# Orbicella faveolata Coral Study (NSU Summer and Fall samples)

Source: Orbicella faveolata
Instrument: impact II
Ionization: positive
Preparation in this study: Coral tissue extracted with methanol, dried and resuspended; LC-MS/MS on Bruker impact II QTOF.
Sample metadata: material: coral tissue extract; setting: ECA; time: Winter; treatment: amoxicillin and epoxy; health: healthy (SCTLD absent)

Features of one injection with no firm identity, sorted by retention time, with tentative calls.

{"id": 1, "parent_mz": 652.5506, "rt_seconds": 1258, "msms": [[81.0696, 99, "C6H9+"], [83.0852, 46, "C6H11+"], [85.0280, 877, "C4H5O2+"], [95.0851, 281, "C7H11+"], [97.1009, 49, "C7H13+"], [103.0386, 40, "C4H7O3+"], [109.1009, 201, "C8H13+"], [123.0801, 53, "C8H11O+"], [123.1164, 85, "C9H15+"], [144.1015, 153, "C7H14NO2+"], [149.1322, 47, "C11H17+"], [163.1479, 72, "C12H19+"], [165.1634, 285, "C12H21+"], [189.1635, 139, "C14H21+"], [207.1740, 331, "C14H23O+"], [208.1773, 52], [309.2058, 41, "C18H29O4+"], [652.5483, 1000, "C39H74NO6+ (precursor)"]]}
Call: Likely formula C39H74NO6 ([M]+, ion C39H74NO6+). A better scan would help confirm this. Estimated probability 0.72.

{"id": 2, "parent_mz": 800.6016, "rt_seconds": 1267, "msms": [[73.0279, 11], [86.0960, 29, "C5H12N+"], [104.1067, 488, "C5H14NO+"], [105.1099, 34], [132.1015, 205, "C6H14NO2+"], [133.1046, 15], [178.1069, 41, "C7H16NO4+"], [184.0730, 11], [472.3626, 25, "C26H50NO6+"], [473.3648, 7], [490.3721, 8], [544.3619, 21, "C32H50NO6+"], [545.3665, 7], [562.3724, 6], [800.6021, 1000, "C48H82NO8+ (precursor)"]]}
Call: Tentative composition C48H82NO8+.

{"id": 3, "parent_mz": 910.7118, "rt_seconds": 1268, "msms": [[86.0963, 22], [104.1068, 556, "C5H14NO+"], [105.1097, 31], [132.1013, 158, "C6H14NO2+"], [178.1064, 36, "C7H16NO4+"], [910.7095, 1000, "C56H96NO8+ (precursor)"]]}
Call: Tentative composition C56H96NO8+.

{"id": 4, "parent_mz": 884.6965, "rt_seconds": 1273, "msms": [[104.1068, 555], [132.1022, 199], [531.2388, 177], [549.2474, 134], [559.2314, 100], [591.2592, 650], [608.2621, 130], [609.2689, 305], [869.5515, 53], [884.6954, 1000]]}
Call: Small ions: 132.1022 C6H14NO2+, 104.1068 C5H14NO+. No confident formula. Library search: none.

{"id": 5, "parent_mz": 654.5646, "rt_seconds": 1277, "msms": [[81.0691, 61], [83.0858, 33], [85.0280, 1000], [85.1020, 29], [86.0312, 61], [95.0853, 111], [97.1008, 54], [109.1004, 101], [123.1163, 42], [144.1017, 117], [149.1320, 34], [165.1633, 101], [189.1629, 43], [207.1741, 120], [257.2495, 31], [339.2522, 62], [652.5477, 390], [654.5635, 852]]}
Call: Ranked ion formulas (unconfirmed): C39H76NO6+ (score 0.57, explains 90%). Under C39H76NO6+: peaks explained: 339.2522 C20H35O4+, 207.1741 C14H23O+, 189.1629 C14H21+, 165.1633 C12H21+, 123.1163 C9H15+, 109.1004 C8H13+, 97.1008 C7H13+, 95.0853 C7H11+, 85.0280 C4H5O2+, 81.0691 C6H9+. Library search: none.

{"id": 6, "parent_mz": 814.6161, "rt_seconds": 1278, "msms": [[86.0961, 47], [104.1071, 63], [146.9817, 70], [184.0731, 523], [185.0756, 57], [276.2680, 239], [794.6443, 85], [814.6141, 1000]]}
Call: Small ions: 104.1071 C5H14NO+, 86.0961 C5H12N+. No confident formula. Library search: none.

{"id": 7, "parent_mz": 750.5869, "rt_seconds": 1300, "msms": [[81.0695, 31], [86.0959, 41, "C5H12N+"], [91.0538, 27], [95.0854, 38], [104.1068, 1000, "C5H14NO+"], [105.1102, 50], [119.0856, 31], [121.1013, 31], [132.1017, 330, "C6H14NO2+"], [133.1028, 42], [178.1076, 66, "C7H16NO4+"], [203.1800, 28], [294.3160, 36], [307.2993, 33], [361.2735, 167, "C23H37O3+"], [392.2920, 95], [611.5396, 38], [750.5856, 803, "C44H80NO8+ (precursor)"]]}
Call: Likely formula C44H79NO8 ([M+H]+, ion C44H80NO8+). Likely class: Glycerolipids. Estimated probability 0.81.

{"id": 8, "parent_mz": 428.3894, "rt_seconds": 1300, "msms": [[81.0699, 123, "C6H9+"], [83.0851, 34, "C6H11+"], [93.0705, 49, "C7H9+"], [95.0846, 38, "C7H11+"], [105.0697, 55, "C8H9+"], [109.1019, 49, "C8H13+"], [135.1165, 37, "C10H15+"], [147.1164, 44, "C11H15+"], [165.0905, 105], [428.3878, 1000, "C29H50NO+ (precursor)"]]}
Call: Tentative composition C29H50NO+. A better scan would help confirm this. Estimated probability 0.82.

{"id": 9, "parent_mz": 917.5778, "rt_seconds": 1311, "msms": [[503.2431, 71], [521.2544, 62], [551.2637, 120, "C33H35N4O4+"], [552.2709, 183, "C30H38N3O7+"], [553.2741, 60], [565.2438, 145, "C33H33N4O5+"], [566.2471, 47], [579.2591, 311, "C34H35N4O5+"], [580.2632, 146], [581.2675, 35], [606.2461, 63, "C37H36NO7+"], [607.2527, 169, "C35H35N4O6+"], [608.2571, 59], [639.2798, 274, "C36H39N4O7+"], [640.2830, 108], [885.5498, 71, "C55H73N4O6+"], [886.5531, 43], [917.5749, 1000, "C56H77N4O7+ (precursor)"]]}
Call: Likely formula C56H76N4O7 ([M+H]+, ion C56H77N4O7+). Likely class: Tetrapyrroles and derivatives. A better scan would help confirm this. Estimated probability 0.74.
Chance of each structure for C56H76N4O7 [M+H]+: C=Cc1c(C)c2cc3nc(c4c5nc(cc6[nH]c(cc1[nH]2)c(C)c6CC)C(C)=C5C(=O)OC4(OC)C(=O)OC)C(CCC(=O)OCC=C(C)CCCC(C)CCCC(C)CCCC(C)C)C3C 29%; C=Cc1c2[nH]c(c1C)C=C1N=C(C(=C(O)C(=O)OC)C3=NC(=CC4=NC(=C2)C(C)=C4CC)C(C)=C3C(=O)OC)C(CCC(=O)OCC=C(C)CCCC(C)CCCC(C)CCCC(C)C)C1C 20%; not listed 51%

{"id": 10, "parent_mz": 910.7114, "rt_seconds": 1313, "msms": [[86.0960, 13], [104.1067, 477, "C5H14NO+"], [105.1100, 21], [132.1014, 150, "C6H14NO2+"], [178.1077, 33, "C7H16NO4+"], [629.2418, 18], [910.7092, 1000, "C56H96NO8+ (precursor)"]]}
Call: Tentative composition C56H96NO8+.

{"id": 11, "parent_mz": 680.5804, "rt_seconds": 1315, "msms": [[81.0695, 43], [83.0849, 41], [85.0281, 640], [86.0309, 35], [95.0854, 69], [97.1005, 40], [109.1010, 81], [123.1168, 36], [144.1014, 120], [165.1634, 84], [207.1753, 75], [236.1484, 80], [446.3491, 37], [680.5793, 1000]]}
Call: Ranked ion formulas (unconfirmed): C41H78NO6+ (score 0.64, explains 82%). Under C41H78NO6+: assigned ions: 236.1484 C10H22NO5+, 165.1634 C12H21+, 123.1168 C9H15+, 109.1010 C8H13+, 97.1005 C7H13+, 95.0854 C7H11+, 85.0281 C4H5O2+, 83.0849 C6H11+, 81.0695 C6H9+. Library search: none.

{"id": 12, "parent_mz": 442.4038, "rt_seconds": 1317, "msms": [[81.0700, 130, "C6H9+"], [93.0700, 47, "C7H9+"], [442.4033, 1000, "C30H52NO+ (precursor)"]]}
Call: The ion is C30H52NO+. A better scan would help confirm this. Estimated probability 0.93.

{"id": 13, "parent_mz": 442.4056, "rt_seconds": 1331, "msms": [[81.0700, 221, "C6H9+"], [93.0692, 74, "C7H9+"], [95.0857, 70, "C7H11+"], [97.1017, 40, "C7H13+"], [107.0845, 39, "C8H11+"], [109.1005, 57, "C8H13+"], [121.1009, 60, "C9H13+"], [123.1168, 33, "C9H15+"], [133.1014, 47, "C10H13+"], [147.1163, 49, "C11H15+"], [149.1323, 54, "C11H17+"], [161.1340, 47], [442.4035, 1000, "C30H52NO+ (precursor)"]]}
Call: Tentative composition C30H52NO+. Estimated probability 0.88.

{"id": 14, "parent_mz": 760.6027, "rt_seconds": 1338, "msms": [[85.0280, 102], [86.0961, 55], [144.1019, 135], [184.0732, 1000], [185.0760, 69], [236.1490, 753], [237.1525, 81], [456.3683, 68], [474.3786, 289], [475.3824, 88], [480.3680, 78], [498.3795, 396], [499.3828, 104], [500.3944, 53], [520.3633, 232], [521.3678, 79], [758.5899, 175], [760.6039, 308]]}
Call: Small ions: 144.1019 C7H14NO2+, 86.0961 C5H12N+, 85.0280 C4H5O2+. No confident formula. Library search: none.

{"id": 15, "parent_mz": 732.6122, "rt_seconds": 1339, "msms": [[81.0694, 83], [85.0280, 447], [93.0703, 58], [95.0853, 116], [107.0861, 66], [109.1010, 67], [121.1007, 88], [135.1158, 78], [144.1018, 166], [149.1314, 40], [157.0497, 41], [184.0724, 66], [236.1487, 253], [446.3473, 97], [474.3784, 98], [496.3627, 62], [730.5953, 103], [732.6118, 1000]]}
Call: Ranked ion formulas (unconfirmed): C45H82NO6+ (score 0.85, explains 87%). Under C45H82NO6+: fragments: 496.3627 C28H50NO6+, 474.3784 C26H52NO6+, 446.3473 C24H48NO6+, 236.1487 C10H22NO5+, 157.0497 C7H9O4+, 149.1314 C11H17+, 135.1158 C10H15+, 121.1007 C9H13+, 109.1010 C8H13+, 107.0861 C8H11+, 95.0853 C7H11+, 93.0703 C7H9+, 85.0280 C4H5O2+, 81.0694 C6H9+. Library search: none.

{"id": 16, "parent_mz": 752.6005, "rt_seconds": 1340, "msms": [[93.0698, 49, "C7H9+"], [95.0851, 56, "C7H11+"], [104.1068, 829, "C5H14NO+"], [107.0853, 44, "C8H11+"], [119.0852, 49, "C9H11+"], [132.1016, 274, "C6H14NO2+"], [133.1015, 47, "C10H13+"], [178.1067, 77, "C7H16NO4+"], [203.1796, 43, "C15H23+"], [294.3153, 66, "C20H40N+"], [307.2987, 56, "C21H39O+"], [361.2736, 384, "C23H37O3+"], [362.2765, 92], [392.2919, 223, "C24H40O4+•"], [393.2960, 45], [611.5372, 78, "C41H71O3+"], [750.5854, 71], [752.6001, 1000, "C44H82NO8+ (precursor)"]]}
Call: Tentative composition C44H82NO8+.

{"id": 17, "parent_mz": 910.7095, "rt_seconds": 1346, "msms": [[104.1069, 513, "C5H14NO+"], [105.1101, 25], [132.1022, 162, "C6H14NO2+"], [178.1069, 31, "C7H16NO4+"], [184.0724, 33], [910.7093, 1000, "C56H96NO8+ (precursor)"]]}
Call: Tentative composition C56H96NO8+.

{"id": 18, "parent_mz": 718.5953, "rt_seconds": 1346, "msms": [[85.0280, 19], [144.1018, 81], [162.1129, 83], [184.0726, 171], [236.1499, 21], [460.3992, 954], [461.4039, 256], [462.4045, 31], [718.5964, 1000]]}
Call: Small ions: 162.1129 C7H16NO3+, 144.1018 C7H14NO2+. No confident formula. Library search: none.

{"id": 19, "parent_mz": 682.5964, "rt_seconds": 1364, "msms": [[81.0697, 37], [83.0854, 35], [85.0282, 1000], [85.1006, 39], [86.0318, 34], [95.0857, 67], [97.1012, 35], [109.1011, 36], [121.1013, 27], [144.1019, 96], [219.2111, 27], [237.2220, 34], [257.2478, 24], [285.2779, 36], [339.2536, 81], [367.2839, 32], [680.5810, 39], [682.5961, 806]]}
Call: Ranked ion formulas (unconfirmed): C41H80NO6+ (score 0.88, explains 96%). Under C41H80NO6+: fragments: 339.2536 C20H35O4+, 95.0857 C7H11+, 85.0282 C4H5O2+. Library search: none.

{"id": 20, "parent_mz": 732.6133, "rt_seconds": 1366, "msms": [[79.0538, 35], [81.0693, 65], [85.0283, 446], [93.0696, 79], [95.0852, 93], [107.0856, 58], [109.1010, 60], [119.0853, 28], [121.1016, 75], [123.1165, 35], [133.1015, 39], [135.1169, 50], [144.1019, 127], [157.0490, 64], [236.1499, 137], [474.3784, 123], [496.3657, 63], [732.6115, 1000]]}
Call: Ranked ion formulas (unconfirmed): C45H82NO6+ (score 0.90, explains 95%). Under C45H82NO6+: peaks explained: 474.3784 C26H52NO6+, 236.1499 C10H22NO5+, 157.0490 C7H9O4+, 135.1169 C10H15+, 133.1015 C10H13+, 123.1165 C9H15+, 121.1016 C9H13+, 119.0853 C9H11+, 109.1010 C8H13+, 107.0856 C8H11+, 95.0852 C7H11+, 93.0696 C7H9+, 85.0283 C4H5O2+, 81.0693 C6H9+, 79.0538 C6H7+. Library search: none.

{"id": 21, "parent_mz": 780.5876, "rt_seconds": 1378, "msms": [[86.0955, 34], [98.0961, 118, "C6H12N+"], [104.1072, 138, "C5H14NO+"], [132.1022, 38], [184.0734, 568], [196.0734, 1000, "C6H15NO4P+"], [197.0772, 48], [778.6198, 125], [780.5880, 286, "C45H83NO7P+ (precursor)"]]}
Call: Tentative composition C45H83NO7P+. Estimated probability 0.89.

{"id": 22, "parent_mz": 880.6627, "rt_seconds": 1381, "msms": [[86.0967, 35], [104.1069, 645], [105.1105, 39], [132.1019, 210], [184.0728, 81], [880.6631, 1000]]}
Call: Small ions: 132.1019 C6H14NO2+, 104.1069 C5H14NO+, 86.0967 C5H12N+. No confident formula. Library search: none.

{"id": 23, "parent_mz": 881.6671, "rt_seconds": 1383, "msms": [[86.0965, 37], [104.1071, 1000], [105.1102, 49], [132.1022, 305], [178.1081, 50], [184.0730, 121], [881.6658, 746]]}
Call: Small ions: 132.1022 C6H14NO2+, 104.1071 C5H14NO+. No confident formula. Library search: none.

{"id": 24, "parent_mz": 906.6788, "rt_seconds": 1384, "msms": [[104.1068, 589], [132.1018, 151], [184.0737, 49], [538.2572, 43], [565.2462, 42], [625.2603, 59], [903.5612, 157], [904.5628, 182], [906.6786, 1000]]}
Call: Small ions: 132.1018 C6H14NO2+, 104.1068 C5H14NO+. No confident formula. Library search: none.

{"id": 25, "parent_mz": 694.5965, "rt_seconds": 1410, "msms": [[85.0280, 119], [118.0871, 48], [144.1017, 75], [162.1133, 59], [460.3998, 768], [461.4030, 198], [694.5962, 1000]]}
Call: Ranked ion formulas (unconfirmed): C42H80NO6+ (score 0.58, explains 62%). Under C42H80NO6+: main product ions: 460.3998 C26H54NO5+, 85.0280 C4H5O2+. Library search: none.

{"id": 26, "parent_mz": 780.5878, "rt_seconds": 1429, "msms": [[86.0964, 16], [98.0964, 138, "C6H12N+"], [116.1076, 12], [146.9809, 10], [184.0736, 461], [185.0782, 15], [196.0734, 1000, "C6H15NO4P+"], [197.0772, 64], [780.5884, 236, "C45H83NO7P+ (precursor)"]]}
Call: Tentative composition C45H83NO7P+.

{"id": 27, "parent_mz": 643.5162, "rt_seconds": 1434, "msms": [[81.0697, 91, "C6H9+"], [83.0854, 75, "C6H11+"], [95.0855, 128, "C7H11+"], [97.1010, 76, "C7H13+"], [109.1009, 63, "C8H13+"], [119.0855, 76, "C9H11+"], [262.2529, 718, "C18H32N+"], [263.2562, 122], [264.2693, 73, "C18H34N+"], [280.2639, 273, "C18H34NO+"], [500.4840, 290, "C34H62NO+"], [501.4866, 113], [518.4923, 1000, "C34H64NO2+"], [519.4958, 310], [520.5076, 93, "C34H66NO2+"], [625.5062, 194, "C36H70N2O4P+"], [626.5090, 78], [643.5165, 224, "C36H72N2O5P+ (precursor)"]]}
Call: Tentatively CCCCCCCCCC=CCCC=CC(O)C(COP(=O)(O)CCN)NC(=O)CCCCCCCCCCCCCCC or a related isomer (C36H71N2O5P, [M+H]+). Estimated probability 0.64.
Chance of each structure for C36H71N2O5P [M+H]+: CCCCCCCCCC=CCCC=CC(O)C(COP(=O)(O)CCN)NC(=O)CCCCCCCCCCCCCCC 64%; not listed 36%
